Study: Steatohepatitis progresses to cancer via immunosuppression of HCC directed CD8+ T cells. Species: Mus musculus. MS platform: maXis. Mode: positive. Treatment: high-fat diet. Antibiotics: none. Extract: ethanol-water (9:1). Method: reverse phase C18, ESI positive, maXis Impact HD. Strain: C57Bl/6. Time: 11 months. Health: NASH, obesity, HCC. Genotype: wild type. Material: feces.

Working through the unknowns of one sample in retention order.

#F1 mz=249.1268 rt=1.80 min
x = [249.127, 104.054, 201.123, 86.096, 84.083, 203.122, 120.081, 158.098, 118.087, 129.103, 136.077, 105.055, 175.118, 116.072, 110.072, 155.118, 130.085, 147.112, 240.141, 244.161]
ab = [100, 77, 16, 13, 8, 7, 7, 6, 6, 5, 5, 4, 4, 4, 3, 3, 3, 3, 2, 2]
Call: Tentative composition C10H21N2O3S+. The call may need more than this one scan. Confidence 0.63.
Assigned peaks: 249.127 precursor; 203.122 C9H19N2OS+ (loss of CH2O2); 201.123 C9H17N2O3+ (loss of CH4S); 155.118 C8H15N2O+ (loss of C2H6O2S); 129.103 C6H13N2O+; 120.081 C8H10N+; 118.087 C5H12NO2+; 104.054 C4H10NS+; 86.096 C5H12N+
Structure candidates for C10H20N2O3S [M+H]+, most likely first: met-val, CSCCC(N)C(=O)NC(C(=O)O)C(C)C 24%; not listed 76%

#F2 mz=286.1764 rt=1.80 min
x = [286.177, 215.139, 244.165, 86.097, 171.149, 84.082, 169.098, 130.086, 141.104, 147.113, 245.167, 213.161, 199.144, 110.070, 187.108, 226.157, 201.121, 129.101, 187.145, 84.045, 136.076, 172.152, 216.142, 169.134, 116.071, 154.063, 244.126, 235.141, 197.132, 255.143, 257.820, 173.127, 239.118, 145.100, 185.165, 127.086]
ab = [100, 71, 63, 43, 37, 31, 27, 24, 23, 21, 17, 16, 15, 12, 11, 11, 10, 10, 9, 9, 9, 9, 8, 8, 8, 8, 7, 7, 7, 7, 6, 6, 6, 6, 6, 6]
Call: C13H24N3O4+; most likely C13H23N3O4 as [M+H]+. No structure assigned. Confidence 0.74.
Assigned peaks: 286.177 precursor; 244.165 C11H22N3O3+ (loss of C2H2O); 215.139 C10H19N2O3+ (loss of C3H5NO); 213.161 C11H21N2O2+ (loss of C2H3NO2); 199.144 C10H19N2O2+ (loss of C3H5NO2); 187.145 C9H19N2O2+ (loss of C4H5NO2); 187.108 C8H15N2O3+ (loss of C5H9NO); 185.165 C10H21N2O+; 171.149 C9H19N2O+; 169.134 C9H17N2O+; 169.098 C8H13N2O2+; 154.063 C8H10O3+•; 147.113 C6H15N2O2+; 136.076 C8H10NO+; 130.086 C6H12NO2+; 129.101 C6H13N2O+; 116.071 C5H10NO2+; 86.097 C5H12N+; 84.045 C4H6NO+
Structure candidates for C13H23N3O4 [M+H]+, most likely first: Ala-Pro-Val, CC(N)C(=O)N1CCCC1C(=O)NC(C(=O)O)C(C)C 24%; not listed 76%

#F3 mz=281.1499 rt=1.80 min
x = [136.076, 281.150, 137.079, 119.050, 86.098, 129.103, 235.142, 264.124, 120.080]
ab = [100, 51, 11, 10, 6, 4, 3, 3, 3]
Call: C14H21N2O4+; most likely C14H20N2O4 as [M+H]+. No structure assigned. Class: Carboxylic acids and derivatives. A better scan would help confirm this. Confidence 0.87.
Assigned peaks: 281.150 precursor; 136.076 C8H10NO+
Structure candidates for C14H20N2O4 [M+H]+, most likely first: Tyrosyl-Valine, CC(C)C(NC(=O)C(N)Cc1ccc(O)cc1)C(=O)O 7%; CCCC(NC(=O)C(N)Cc1ccc(O)cc1)C(=O)O (in silico) 4%; CCOC(=O)C(C)NC(=O)C(N)Cc1ccc(O)cc1 3%; not listed 86%

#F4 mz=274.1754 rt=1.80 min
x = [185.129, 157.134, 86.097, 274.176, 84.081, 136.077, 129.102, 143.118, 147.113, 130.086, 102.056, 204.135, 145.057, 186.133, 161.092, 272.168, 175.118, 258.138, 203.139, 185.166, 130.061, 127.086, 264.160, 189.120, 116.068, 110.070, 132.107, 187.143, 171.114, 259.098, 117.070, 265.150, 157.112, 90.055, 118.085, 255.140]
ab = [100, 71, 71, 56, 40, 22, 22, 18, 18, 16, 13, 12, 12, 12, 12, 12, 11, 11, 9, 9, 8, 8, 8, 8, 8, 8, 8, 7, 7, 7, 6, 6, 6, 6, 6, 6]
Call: C12H24N3O4+; most likely C12H23N3O4 as [M+H]+. No structure assigned. Confidence 0.87.
Assigned peaks: 204.135 C8H18N3O3+ (loss of C4H6O); 203.139 C9H19N2O3+ (loss of C3H5NO); 185.166 C10H21N2O+ (loss of C2H3NO3); 185.129 C9H17N2O2+ (loss of C3H7NO2); 161.092 C6H13N2O3+; 157.134 C8H17N2O+; 147.113 C6H15N2O2+; 143.118 C7H15N2O+; 130.086 C6H12NO2+; 130.061 C4H8N3O2+; 129.102 C6H13N2O+; 127.086 C6H11N2O+; 117.070 C9H9+; 102.056 C4H8NO2+; 90.055 C3H8NO2+; 86.097 C5H12N+; 84.081 C5H10N+

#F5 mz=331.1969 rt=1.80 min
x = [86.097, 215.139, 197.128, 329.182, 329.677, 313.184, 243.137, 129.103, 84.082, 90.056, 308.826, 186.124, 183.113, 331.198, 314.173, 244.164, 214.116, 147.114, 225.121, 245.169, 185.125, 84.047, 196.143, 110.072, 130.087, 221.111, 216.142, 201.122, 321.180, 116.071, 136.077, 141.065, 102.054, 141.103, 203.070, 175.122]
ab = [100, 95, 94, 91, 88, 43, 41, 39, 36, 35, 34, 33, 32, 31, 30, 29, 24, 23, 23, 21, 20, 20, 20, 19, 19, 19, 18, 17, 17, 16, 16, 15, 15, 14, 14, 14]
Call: C14H27N4O5+; most likely C14H26N4O5 as [M+H]+. No structure assigned. A better scan would help confirm this. Confidence 0.92.
Assigned peaks: 331.198 precursor; 243.137 C14H17N3O+•; 215.139 C10H19N2O3+; 197.128 C10H17N2O2+; 186.124 C8H16N3O2+; 183.113 C9H15N2O2+; 147.114 C6H15N2O2+; 141.103 C7H13N2O+; 130.087 C6H12NO2+; 129.103 C6H13N2O+; 116.071 C5H10NO2+; 110.072 C5H8N3+; 90.056 C3H8NO2+; 86.097 C5H12N+; 84.082 C5H10N+

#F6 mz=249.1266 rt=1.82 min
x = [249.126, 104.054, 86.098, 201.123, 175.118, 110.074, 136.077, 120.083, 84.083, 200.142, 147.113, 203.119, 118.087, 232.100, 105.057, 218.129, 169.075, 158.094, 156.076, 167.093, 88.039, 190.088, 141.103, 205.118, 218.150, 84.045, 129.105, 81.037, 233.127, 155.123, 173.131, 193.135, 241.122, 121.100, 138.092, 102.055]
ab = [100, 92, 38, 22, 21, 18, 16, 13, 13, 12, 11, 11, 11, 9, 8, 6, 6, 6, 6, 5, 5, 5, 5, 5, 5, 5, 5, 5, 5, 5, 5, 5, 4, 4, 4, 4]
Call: Tentatively met-val, CSCCC(N)C(=O)NC(C(=O)O)C(C)C or a related isomer (C10H20N2O3S, [M+H]+). Class: Carboxylic acids and derivatives. Confidence 0.53.
Assigned peaks: 249.126 precursor; 232.100 C10H18NO3S+ (loss of NH3); 201.123 C9H17N2O3+ (loss of CH4S); 147.113 C6H15N2O2+; 141.103 C7H13N2O+; 138.092 C8H12NO+; 118.087 C5H12NO2+; 104.054 C4H10NS+; 102.055 C4H8NO2+; 88.039 C3H6NO2+; 86.098 C5H12N+; 84.045 C4H6NO+
Structure candidates for C10H20N2O3S [M+H]+, most likely first: met-val, CSCCC(N)C(=O)NC(C(=O)O)C(C)C 53%; not listed 47%

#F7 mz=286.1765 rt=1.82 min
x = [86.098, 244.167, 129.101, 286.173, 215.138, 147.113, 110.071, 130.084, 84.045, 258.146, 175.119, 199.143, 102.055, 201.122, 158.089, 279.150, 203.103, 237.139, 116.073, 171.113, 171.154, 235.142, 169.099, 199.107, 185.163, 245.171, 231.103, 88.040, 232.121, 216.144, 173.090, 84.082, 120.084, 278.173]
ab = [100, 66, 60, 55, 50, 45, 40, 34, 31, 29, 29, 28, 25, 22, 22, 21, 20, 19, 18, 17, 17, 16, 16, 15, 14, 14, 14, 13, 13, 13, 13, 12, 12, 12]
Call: Precursor loses C2H4 to 258.146, C2H2O to 244.167. By mass alone: 147.113 C6H15N2O2+, 110.071 C5H8N3+, 102.055 C4H8NO2+, 88.040 C3H6NO2+, 84.045 C4H6NO+. Possible markers: 110.071 (histidine immonium), 84.045 (glutamate or glutamine fragment). Formula: undetermined. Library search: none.

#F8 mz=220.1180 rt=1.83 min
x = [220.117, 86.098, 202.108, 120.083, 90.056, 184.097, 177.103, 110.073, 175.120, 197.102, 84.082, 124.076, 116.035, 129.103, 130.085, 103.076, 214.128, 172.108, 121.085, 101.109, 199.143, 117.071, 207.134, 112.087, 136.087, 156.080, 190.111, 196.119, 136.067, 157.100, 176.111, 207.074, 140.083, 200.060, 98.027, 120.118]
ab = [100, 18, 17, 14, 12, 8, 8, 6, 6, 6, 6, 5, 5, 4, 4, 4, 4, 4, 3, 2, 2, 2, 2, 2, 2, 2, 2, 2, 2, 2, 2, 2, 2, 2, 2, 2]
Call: The ion is C9H18NO5+.

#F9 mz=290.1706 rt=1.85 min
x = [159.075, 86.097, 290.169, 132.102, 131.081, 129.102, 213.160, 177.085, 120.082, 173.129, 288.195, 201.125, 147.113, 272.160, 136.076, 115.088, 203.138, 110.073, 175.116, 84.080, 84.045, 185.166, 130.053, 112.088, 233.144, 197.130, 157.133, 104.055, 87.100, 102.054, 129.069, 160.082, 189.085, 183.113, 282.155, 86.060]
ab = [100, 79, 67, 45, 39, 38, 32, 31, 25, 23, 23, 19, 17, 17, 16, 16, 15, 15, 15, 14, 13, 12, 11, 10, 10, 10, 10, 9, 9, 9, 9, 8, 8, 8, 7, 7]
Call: Precursor loses H2O to 272.160. By mass alone: 147.113 C6H15N2O2+, 132.102 C6H14NO2+, 129.102 C6H13N2O+, 86.097 C5H12N+, 86.060 C4H8NO+, 84.080 C5H10N+. Possible markers: 86.097 (leucine or isoleucine immonium). Formula: undetermined. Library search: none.

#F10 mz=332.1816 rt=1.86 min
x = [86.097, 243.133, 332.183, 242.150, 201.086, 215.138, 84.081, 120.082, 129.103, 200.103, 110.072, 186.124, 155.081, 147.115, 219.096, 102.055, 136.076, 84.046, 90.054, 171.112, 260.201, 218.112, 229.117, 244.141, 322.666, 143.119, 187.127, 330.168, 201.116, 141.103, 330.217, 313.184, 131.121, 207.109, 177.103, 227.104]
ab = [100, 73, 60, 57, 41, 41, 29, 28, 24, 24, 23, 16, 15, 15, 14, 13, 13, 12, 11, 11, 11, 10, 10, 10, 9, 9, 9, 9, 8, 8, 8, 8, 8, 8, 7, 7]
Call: C14H26N3O6+; most likely C14H25N3O6 as [M+H]+. No structure assigned. A better scan would help confirm this. Confidence 0.91.
Assigned peaks: 332.183 precursor; 242.150 C11H20N3O3+ (loss of C3H6O3); 227.104 C10H15N2O4+; 200.103 C8H14N3O3+; 186.124 C8H16N3O2+; 177.103 C10H13N2O+; 155.081 C7H11N2O2+; 143.119 C7H15N2O+; 141.103 C7H13N2O+; 136.076 C8H10NO+; 129.103 C6H13N2O+; 110.072 C5H8N3+; 102.055 C4H8NO2+; 86.097 C5H12N+; 84.081 C5H10N+

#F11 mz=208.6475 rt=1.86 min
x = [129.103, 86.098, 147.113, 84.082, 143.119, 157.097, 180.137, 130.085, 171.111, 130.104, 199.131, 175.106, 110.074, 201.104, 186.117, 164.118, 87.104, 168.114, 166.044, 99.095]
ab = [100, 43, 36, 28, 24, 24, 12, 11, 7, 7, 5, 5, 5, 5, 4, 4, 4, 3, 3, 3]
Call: Formula: undetermined. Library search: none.

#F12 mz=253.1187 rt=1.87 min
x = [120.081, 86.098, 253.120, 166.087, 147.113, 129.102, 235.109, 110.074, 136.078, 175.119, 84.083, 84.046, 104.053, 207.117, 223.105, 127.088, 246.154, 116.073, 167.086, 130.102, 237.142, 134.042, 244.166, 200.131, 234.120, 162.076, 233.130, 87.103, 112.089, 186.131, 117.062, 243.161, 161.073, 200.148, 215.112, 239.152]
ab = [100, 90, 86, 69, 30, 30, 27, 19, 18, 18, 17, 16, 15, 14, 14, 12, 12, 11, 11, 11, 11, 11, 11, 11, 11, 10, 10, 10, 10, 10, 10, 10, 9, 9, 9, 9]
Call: The ion is C12H17N2O4+. A better scan would help confirm this.

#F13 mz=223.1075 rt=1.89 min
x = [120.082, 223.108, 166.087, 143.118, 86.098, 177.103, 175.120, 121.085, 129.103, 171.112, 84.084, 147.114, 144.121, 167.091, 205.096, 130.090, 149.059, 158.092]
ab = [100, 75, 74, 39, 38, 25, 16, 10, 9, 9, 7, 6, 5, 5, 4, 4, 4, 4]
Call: Tentatively Glycyl-phenylalanine, NCC(=O)NC(Cc1ccccc1)C(=O)O or a related isomer (C11H14N2O3, [M+H]+). Class: Carboxylic acids and derivatives. A better scan would help confirm this. Confidence 0.54.
Assigned peaks: 223.108 precursor; 177.103 C10H13N2O+ (loss of CH2O2); 166.087 C9H12NO2+ (loss of C2H3NO); 120.082 C8H10N+
Structure candidates for C11H14N2O3 [M+H]+, most likely first: Glycyl-phenylalanine, NCC(=O)NC(Cc1ccccc1)C(=O)O 54%; not listed 46%

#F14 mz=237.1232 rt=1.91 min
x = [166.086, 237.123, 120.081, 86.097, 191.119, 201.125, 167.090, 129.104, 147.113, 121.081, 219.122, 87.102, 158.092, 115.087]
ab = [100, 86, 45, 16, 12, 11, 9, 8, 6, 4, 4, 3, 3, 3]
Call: Tentatively Ala-phe, CC(N)C(=O)NC(Cc1ccccc1)C(=O)O or a related isomer (C12H16N2O3, [M+H]+). A better scan would help confirm this. Confidence 0.54.
Assigned peaks: 237.123 precursor; 191.119 C11H15N2O+ (loss of CH2O2); 166.086 C9H12NO2+ (loss of C3H5NO); 120.081 C8H10N+; 86.097 C5H12N+
Structure candidates for C12H16N2O3 [M+H]+, most likely first: Ala-phe, CC(N)C(=O)NC(Cc1ccccc1)C(=O)O 32%; not listed 68%

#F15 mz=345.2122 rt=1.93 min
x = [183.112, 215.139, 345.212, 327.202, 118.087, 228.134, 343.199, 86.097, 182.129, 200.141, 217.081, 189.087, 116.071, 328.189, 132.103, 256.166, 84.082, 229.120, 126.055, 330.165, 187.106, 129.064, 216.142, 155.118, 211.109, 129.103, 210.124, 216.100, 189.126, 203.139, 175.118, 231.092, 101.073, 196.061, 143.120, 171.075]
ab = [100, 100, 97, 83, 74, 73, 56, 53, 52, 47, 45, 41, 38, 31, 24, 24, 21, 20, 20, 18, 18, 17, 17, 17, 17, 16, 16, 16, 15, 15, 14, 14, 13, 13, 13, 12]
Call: Tentative composition C15H29N4O5+. Confidence 0.77.
Assigned peaks: 345.212 precursor; 327.202 C15H27N4O4+ (loss of H2O); 256.166 C12H22N3O3+ (loss of C3H7NO2); 229.120 C13H15N3O+•; 228.134 C10H18N3O3+; 215.139 C10H19N2O3+; 210.124 C10H16N3O2+; 203.139 C9H19N2O3+; 189.126 C11H15N3+•; 189.087 C7H13N2O4+; 182.129 C9H16N3O+; 175.118 C6H15N4O2+; 155.118 C8H15N2O+; 129.103 C6H13N2O+; 126.055 C6H8NO2+; 118.087 C5H12NO2+; 116.071 C5H10NO2+; 86.097 C5H12N+
